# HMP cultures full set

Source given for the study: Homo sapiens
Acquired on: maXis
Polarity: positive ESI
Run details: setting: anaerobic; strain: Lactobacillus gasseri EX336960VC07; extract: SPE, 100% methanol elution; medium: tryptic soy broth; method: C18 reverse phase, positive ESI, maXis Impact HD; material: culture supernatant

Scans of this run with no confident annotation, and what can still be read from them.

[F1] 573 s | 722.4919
strong (>30%): 495.267 [C30H40O4P+] 663.453 [C42H64O4P+ (C2H5NO lost)] 685.433
medium (5-30%): 251.048 252.050 261.806 327.075 [C18H16O4P+] 383.143 384.144 439.199 [C26H32O4P+] 496.264 551.323 [C34H48O4P+ (C10H21NO lost)] 607.390 [C38H56O4P+ (C6H13NO lost)] 664.459 [C42H65O4P+•] 686.436 719.518
weak (<5%): 150.062 215.992 231.098 301.135 310.302 439.132 440.212 551.401 553.324 608.370 664.512 665.459
-> Tentative composition C44H69NO5P+. (p = 0.58)

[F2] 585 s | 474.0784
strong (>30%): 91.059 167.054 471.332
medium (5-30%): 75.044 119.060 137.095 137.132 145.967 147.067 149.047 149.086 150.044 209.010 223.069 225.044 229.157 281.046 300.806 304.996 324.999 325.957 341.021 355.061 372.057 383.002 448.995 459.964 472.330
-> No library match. No confident formula. Low-mass fragments fit 137.132 C10H17+, 75.044 C3H7O2+.

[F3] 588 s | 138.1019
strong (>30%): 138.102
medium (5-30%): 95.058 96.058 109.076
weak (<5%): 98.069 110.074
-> Tentative composition C7H12N3+. A better scan would help confirm this.
